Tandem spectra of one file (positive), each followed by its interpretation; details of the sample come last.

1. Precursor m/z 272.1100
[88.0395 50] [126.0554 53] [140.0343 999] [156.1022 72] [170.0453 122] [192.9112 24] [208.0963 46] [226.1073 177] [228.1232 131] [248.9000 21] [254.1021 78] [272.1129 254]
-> Formula candidates: C10H19NNaO6+ (61% of fragment height). Small ions: 88.0395 C3H6NO2+. Retention 5.9 min.

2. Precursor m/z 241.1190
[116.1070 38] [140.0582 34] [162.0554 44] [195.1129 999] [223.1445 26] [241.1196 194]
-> C11H17N2O4+; most likely C11H16N2O4 as [M+H]+. No structure assigned. Class: Carboxylic acids and derivatives. Retention 5.9 min.
Peaks:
  241.1196 precursor
  195.1129 C10H15N2O2+ (CH2O2 lost)
  162.0554 C9H8NO2+ (C2H9NO2 lost)

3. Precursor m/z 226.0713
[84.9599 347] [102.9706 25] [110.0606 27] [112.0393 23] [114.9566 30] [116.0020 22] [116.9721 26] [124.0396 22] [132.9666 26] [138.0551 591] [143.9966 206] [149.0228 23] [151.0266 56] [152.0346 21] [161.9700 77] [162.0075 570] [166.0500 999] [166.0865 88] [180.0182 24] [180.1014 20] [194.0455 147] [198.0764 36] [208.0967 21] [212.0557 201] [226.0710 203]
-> C10H12NO5+; most likely C10H11NO5 as [M+H]+. No structure assigned. Retention 5.9 min.
Peaks:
  226.0710 precursor
  212.0557 C9H10NO5+ (CH2 lost)
  194.0455 C9H8NO4+ (CH4O lost)
  166.0500 C8H8NO3+ (C2H4O2 lost)
  138.0551 C7H8NO2+ (C3H4O3 lost)

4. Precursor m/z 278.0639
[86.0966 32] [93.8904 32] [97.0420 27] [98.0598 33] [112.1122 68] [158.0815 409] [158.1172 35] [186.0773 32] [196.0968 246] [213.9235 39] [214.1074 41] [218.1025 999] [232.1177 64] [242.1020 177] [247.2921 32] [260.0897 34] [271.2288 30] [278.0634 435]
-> Best ion formula, uncertain: C11H13NNaO6+. Another ion of the same compound would help confirm this. Much of the strong signal is not assigned to this ion. Retention 5.9 min.

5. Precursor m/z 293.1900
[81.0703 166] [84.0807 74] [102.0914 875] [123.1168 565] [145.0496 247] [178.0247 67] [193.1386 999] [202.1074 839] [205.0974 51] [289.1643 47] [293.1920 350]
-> Small ions: 123.1168 C9H15+, 84.0807 C5H10N+, 81.0703 C6H9+. Retention 5.9 min.

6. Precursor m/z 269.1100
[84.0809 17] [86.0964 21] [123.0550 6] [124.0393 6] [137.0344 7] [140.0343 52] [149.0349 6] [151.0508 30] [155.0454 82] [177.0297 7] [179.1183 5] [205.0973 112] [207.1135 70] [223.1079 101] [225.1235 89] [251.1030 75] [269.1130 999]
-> Small ions: 86.0964 C5H12N+, 84.0809 C5H10N+. Retention 6.0 min.

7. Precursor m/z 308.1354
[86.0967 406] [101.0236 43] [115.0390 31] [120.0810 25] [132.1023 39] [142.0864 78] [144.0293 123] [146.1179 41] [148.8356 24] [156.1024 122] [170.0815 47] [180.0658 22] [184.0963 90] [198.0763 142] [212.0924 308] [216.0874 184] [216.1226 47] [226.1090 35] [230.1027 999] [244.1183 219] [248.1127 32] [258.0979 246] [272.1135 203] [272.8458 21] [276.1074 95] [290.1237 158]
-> Best ion formula, uncertain: C12H22NO8+. Retention 6.0 min.
Peaks:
  290.1237 C12H20NO7+ (H2O lost)
  276.1074 C11H18NO7+ (CH4O lost)
  272.1135 C12H18NO6+ (2 H2O lost)
  258.0979 C11H16NO6+ (CH6O2 lost)
  244.1183 C11H18NO5+ (CH2O2 + H2O lost)
  230.1027 C10H16NO5+ (C2H6O3 lost)
  216.1226 C10H18NO4+ (C2H4O4 lost)
  216.0874 C9H14NO5+ (C3H8O3 lost)
  212.0924 C10H14NO4+ (C2H8O4 lost)
  198.0763 C9H12NO4+
  184.0963 C9H14NO3+
  170.0815 C8H12NO3+
  156.1024 C8H14NO2+
  146.1179 C7H16NO2+
  144.0293 C5H6NO4+
  142.0864 C7H12NO2+
  101.0236 C4H5O3+
  86.0967 C5H12N+

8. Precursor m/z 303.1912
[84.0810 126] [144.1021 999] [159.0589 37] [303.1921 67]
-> Best ion formula, uncertain: C14H27N2O5+. Retention 6.0 min.
Peaks:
  303.1921 precursor
  144.1021 C7H14NO2+
  84.0810 C5H10N+

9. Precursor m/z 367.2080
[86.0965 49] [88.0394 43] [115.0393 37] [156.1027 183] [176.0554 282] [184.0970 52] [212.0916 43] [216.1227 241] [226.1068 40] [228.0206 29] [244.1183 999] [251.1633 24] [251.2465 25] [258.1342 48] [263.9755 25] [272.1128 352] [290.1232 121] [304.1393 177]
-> Formula candidates: C15H31N2O8+ (65% of fragment height). Small ions: 156.1027 C8H14NO2+. Retention 6.1 min.

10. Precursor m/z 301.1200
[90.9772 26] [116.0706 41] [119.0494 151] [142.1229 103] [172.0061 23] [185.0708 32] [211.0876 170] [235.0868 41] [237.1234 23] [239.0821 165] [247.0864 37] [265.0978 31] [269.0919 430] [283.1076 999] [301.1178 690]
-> Tentatively 3,4,5-trihydroxy-1-(9H-pyrido[3,4-b]indol-1-yl)pentan-1-one, O=C(CC(O)C(O)CO)c1nccc2c1[nH]c1ccccc12 (C16H16N2O4, [M+H]+). Retention 6.1 min.
Peaks:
  301.1178 precursor
  283.1076 C16H15N2O3+ (H2O lost)
  269.0919 C15H13N2O3+ (CH4O lost)
  239.0821 C14H11N2O2+ (C2H6O2 lost)
  235.0868 C15H11N2O+ (CH6O3 lost)
  211.0876 C13H11N2O+ (C3H6O3 lost)
  119.0494 C8H7O+
  116.0706 C5H10NO2+
Candidates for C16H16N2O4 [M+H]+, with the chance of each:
  0.59 3,4,5-trihydroxy-1-(9H-pyrido[3,4-b]indol-1-yl)pentan-1-one, O=C(CC(O)C(O)CO)c1nccc2c1[nH]c1ccccc12
  0.03 3,4,5-trihydroxy-2-(9H-pyrido[3,4-b]indol-1-yl)pentanal, O=CC(c1nccc2c1[nH]c1ccccc12)C(O)C(O)CO
  0.38 other

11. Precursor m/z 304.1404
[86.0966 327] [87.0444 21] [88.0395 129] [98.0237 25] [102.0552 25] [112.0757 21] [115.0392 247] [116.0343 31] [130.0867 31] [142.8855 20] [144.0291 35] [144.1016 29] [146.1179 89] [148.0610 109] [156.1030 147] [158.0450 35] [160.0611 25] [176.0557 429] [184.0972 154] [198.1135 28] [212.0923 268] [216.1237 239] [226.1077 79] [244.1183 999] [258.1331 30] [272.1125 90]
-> Best ion formula, uncertain: C13H22NO7+. Retention 6.1 min.
Peaks:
  272.1125 C12H18NO6+ (CH4O lost)
  244.1183 C11H18NO5+ (C2H4O2 lost)
  226.1077 C11H16NO4+ (C2H6O3 lost)
  216.1237 C10H18NO4+ (C3H4O3 lost)
  212.0923 C10H14NO4+ (C3H8O3 lost)
  184.0972 C9H14NO3+
  176.0557 C6H10NO5+
  156.1030 C8H14NO2+
  148.0610 C5H10NO4+
  146.1179 C7H16NO2+
  115.0392 C5H7O3+
  88.0395 C3H6NO2+
  86.0966 C5H12N+

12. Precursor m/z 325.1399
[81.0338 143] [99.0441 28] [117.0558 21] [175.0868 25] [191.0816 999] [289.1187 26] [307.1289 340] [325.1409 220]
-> [M+H]+ of C15H20N2O6, probably Quinoxalinedione + 2Methyl +, Cc1cc2[nH]c(=O)c(=O)n(CC(O)C(O)C(O)CO)c2cc1C. Retention 6.2 min.
Peaks:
  325.1409 precursor
  307.1289 C15H19N2O5+ (H2O lost)
  191.0816 C10H11N2O2+
  81.0338 C5H5O+
Candidates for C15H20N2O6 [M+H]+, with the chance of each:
  0.84 Quinoxalinedione + 2Methyl +, Cc1cc2[nH]c(=O)c(=O)n(CC(O)C(O)C(O)CO)c2cc1C
  0.16 other

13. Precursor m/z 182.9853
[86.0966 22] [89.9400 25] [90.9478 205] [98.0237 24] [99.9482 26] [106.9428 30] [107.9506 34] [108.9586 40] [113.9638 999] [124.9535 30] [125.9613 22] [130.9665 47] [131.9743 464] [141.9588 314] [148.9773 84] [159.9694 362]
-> Reads as inorganic or metal-containing ion. Retention 6.2 min.

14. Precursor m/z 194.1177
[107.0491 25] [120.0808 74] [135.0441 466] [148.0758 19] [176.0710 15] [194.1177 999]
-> Tentatively (4-carboxyphenyl)methyl-trimethylazanium, C[N+](C)(C)Cc1ccc(C(=O)O)cc1 or a related isomer (C11H16NO2, [M]+). Retention 6.2 min.
Peaks:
  194.1177 precursor
  148.0758 C9H10NO+ (C2H6O lost)
  135.0441 C8H7O2+ (C3H9N lost)
  120.0808 C8H10N+ (C3H6O2 lost)
  107.0491 C7H7O+ (C4H9NO lost)
Candidates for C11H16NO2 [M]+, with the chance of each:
  0.33 (4-carboxyphenyl)methyl-trimethylazanium, C[N+](C)(C)Cc1ccc(C(=O)O)cc1
  0.06 (3-carboxyphenyl)methyl-trimethylazanium, C[N+](C)(C)Cc1cccc(C(=O)O)c1
  0.61 other

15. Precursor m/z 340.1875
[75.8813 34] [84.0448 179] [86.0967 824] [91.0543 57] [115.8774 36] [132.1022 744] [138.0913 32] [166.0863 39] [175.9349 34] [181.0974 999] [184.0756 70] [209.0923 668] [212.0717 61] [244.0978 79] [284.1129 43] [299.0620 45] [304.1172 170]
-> C16H26N3O5+; most likely C16H25N3O5 as [M+H]+. No structure assigned. Retention 6.2 min.
Peaks:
  244.0978 C14H14NO3+ (C2H12N2O2 lost)
  212.0717 C13H10NO2+
  209.0923 C10H13N2O3+
  184.0756 C12H10NO+
  181.0974 C9H13N2O2+
  132.1022 C6H14NO2+
  91.0543 C7H7+
  86.0967 C5H12N+
  84.0448 C4H6NO+
Candidates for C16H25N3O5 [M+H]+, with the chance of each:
  0.08 CC(C)CC(NC(=O)C1CCCN1C(=O)C1CCC(=O)N1)C(=O)O (in silico)
  0.06 CCC(C)C(NC(=O)C1CCCN1C(=O)C1CCC(=O)N1)C(=O)O (in silico)
  0.86 other

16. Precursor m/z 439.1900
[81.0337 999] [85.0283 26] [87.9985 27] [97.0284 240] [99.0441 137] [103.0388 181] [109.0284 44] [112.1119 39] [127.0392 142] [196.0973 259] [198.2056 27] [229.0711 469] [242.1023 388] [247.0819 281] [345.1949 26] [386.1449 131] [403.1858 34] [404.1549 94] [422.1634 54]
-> C17H31N2O11+; most likely C17H27NO11 as [M+NH4]+. No structure assigned. Retention 6.3 min.
Peaks:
  404.1549 C17H26NO10+ (H2O + NH3 lost)
  386.1449 C17H24NO9+ (2 H2O + NH3 lost)
  247.0819 C10H15O7+
  242.1023 C11H16NO5+
  229.0711 C10H13O6+
  196.0973 C10H14NO3+
  127.0392 C6H7O3+
  109.0284 C6H5O2+
  103.0388 C4H7O3+
  99.0441 C5H7O2+
  97.0284 C5H5O2+
  81.0337 C5H5O+

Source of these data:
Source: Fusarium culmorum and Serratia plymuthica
Mass spectrometer: Q-Exactive
Preparation in this study: Extracts from PDA agar plates; untargeted LC-MS/MS on a Q-Exactive.
Treatment: co-culture interaction zone
Medium: PDA agar
Study: Fusarium - Serratia Interaction
